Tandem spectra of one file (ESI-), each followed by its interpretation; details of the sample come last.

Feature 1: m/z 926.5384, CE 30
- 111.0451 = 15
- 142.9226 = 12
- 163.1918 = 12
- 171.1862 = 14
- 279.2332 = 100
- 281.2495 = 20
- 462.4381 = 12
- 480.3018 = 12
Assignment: Not annotated. Retention time: 4.1 min.

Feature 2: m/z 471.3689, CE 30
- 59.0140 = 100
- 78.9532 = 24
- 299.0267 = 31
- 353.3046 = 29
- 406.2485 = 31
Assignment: Ion formula probably C27H51O6-. Another ion of the same compound would help confirm this. The spectrum may be mixed. Retention time: 3.8 min.

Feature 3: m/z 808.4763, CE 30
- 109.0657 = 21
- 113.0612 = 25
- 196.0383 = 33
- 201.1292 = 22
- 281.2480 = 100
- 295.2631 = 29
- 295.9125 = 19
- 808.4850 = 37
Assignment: No annotation. Retention time: 4.2 min.

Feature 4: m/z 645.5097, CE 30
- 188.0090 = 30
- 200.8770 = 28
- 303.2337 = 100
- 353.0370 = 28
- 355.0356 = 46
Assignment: Ion formula probably C40H69O6-. Retention time: 4.0 min.

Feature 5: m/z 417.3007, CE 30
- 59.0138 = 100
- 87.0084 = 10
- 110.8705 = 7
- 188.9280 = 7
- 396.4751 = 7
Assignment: C26H41O4-; most likely C26H42O4 as [M-H]-. No structure assigned. Estimated probability 0.75. The spectrum may be mixed. Retention time: 4.8 min.
Assigned peaks: 59.0138: C2H3O2-; 87.0084: C3H3O3-

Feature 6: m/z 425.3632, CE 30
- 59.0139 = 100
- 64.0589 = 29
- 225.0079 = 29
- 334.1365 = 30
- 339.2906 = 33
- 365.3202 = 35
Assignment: Ion formula probably C26H49O4-. Estimated probability 0.71. The spectrum may be mixed. Retention time: 3.7 min.
Assigned peaks: 59.0139: C2H3O2-; 339.2906: C21H39O3-

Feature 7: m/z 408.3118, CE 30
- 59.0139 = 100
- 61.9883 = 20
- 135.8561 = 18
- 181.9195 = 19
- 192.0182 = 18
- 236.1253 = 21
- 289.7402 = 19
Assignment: Formula candidates: C24H42NO4- 0.51. Retention time: 3.8 min.

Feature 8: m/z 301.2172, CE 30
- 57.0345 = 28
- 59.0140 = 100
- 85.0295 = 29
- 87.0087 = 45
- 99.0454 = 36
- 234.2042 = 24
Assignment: Ion formula probably C20H29O2-. Possibly formed in the source. Estimated probability 0.62. The spectrum may be mixed. Retention time: 5.3 min.
Assigned peaks: 57.0345: C3H5O-; 59.0140: C2H3O2-; 85.0295: C4H5O2-; 99.0454: C5H7O2-

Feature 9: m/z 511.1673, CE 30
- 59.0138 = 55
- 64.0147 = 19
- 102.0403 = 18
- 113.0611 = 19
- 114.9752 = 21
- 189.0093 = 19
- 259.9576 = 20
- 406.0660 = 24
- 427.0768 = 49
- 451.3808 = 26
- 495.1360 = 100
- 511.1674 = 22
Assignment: No annotation. The spectrum may be mixed. Retention time: 4.0 min.

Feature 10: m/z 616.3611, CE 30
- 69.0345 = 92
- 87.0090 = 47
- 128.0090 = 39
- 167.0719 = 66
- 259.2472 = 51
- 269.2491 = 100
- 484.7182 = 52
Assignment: Ion formula probably C29H56NNaO9P-. Another ion of the same compound would help confirm this. Estimated probability 0.77. Retention time: 3.8 min.
Assigned peaks: 69.0345: C4H5O-; 87.0090: C3H3O3-; 167.0719: C9H11O3-; 269.2491: C17H33O2-

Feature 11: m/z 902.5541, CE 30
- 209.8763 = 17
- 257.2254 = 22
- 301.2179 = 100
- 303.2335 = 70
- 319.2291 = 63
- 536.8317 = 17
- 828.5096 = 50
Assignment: Probably PC 40:9;O, C48H78NO9P, as [M+CH3COO]-. Estimated probability 0.88. Retention time: 5.2 min.
Assigned peaks: 301.2179: C20H29O2-; 303.2335: C20H31O2-

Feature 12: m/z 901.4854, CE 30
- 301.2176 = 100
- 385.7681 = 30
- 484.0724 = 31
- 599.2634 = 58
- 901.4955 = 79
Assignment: Ion formula probably C49H74O13P-. Estimated probability 0.72. Retention time: 5.4 min.
Assigned peaks: 301.2176: C20H29O2-; 484.0724: C27H17O7P-•; 599.2634: C29H44O11P-; 901.4955: precursor

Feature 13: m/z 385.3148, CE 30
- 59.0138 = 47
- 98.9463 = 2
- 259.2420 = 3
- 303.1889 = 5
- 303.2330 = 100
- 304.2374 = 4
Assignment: Ion formula probably C22H42NO4-. What was isolated is the M+1 isotope of that ion. Estimated probability 0.87. The spectrum may be mixed. Retention time: 4.0 min.

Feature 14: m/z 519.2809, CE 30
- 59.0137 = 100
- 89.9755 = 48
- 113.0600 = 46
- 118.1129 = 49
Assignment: Ion formula probably C25H43O11-. Another ion of the same compound would help confirm this. Estimated probability 0.60. The spectrum may be mixed. Retention time: 4.5 min.
Assigned peaks: 59.0137: C2H3O2-; 113.0600: C6H9O2-

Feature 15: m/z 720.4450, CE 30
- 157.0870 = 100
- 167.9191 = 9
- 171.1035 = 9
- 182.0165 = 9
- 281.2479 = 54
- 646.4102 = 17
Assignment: Tentatively the lipid PC 26:2;O (C34H64NO9P, [M+CH3COO]-). Estimated probability 0.53. Retention time: 3.8 min.
Assigned peaks: 157.0870: C8H13O3-; 171.1035: C9H15O3-; 281.2479: C18H33O2-; 646.4102: C33H61NO9P-

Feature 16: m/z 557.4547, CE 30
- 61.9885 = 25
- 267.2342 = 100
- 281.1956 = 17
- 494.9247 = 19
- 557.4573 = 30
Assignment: The ion is C34H62NaO4-. Another ion of the same compound would help confirm this. Retention time: 4.7 min.

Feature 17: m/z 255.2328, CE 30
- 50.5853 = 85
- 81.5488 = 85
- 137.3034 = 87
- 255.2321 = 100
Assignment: The ion is C16H31O2-. Possibly formed in the source. Some main peaks are unassigned, so the spectrum may be mixed. Retention time: 4.1 min.

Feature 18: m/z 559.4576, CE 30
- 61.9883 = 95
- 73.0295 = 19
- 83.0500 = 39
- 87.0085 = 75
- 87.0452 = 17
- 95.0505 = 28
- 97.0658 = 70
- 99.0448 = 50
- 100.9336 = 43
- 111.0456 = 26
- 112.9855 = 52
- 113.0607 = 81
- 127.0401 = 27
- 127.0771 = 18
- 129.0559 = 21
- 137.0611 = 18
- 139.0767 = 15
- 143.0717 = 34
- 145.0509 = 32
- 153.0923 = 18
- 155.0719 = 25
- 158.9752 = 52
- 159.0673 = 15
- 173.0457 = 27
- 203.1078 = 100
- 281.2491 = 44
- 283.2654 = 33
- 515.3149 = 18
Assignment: No confident match or formula. Retention time: 5.6 min.

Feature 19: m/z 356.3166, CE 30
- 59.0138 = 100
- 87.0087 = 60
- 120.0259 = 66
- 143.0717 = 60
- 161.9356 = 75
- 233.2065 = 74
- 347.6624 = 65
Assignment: Ion formula probably C21H42NO3-. Another ion of the same compound would help confirm this. Some main peaks are unassigned, so the spectrum may be mixed. Retention time: 4.8 min.

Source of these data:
Sample origin: Caenorhabditis elegans
MS platform: Thermo Orbitrap ID-X Tribrid
Sample: material: whole worms (day 1 adults); medium: NGM plates with OP50, 51 mM NaCl; time: day 1 adult; method: negative mode lipidomics, C18; genotype: wild type; sample source: C.Elegans tissue
Study: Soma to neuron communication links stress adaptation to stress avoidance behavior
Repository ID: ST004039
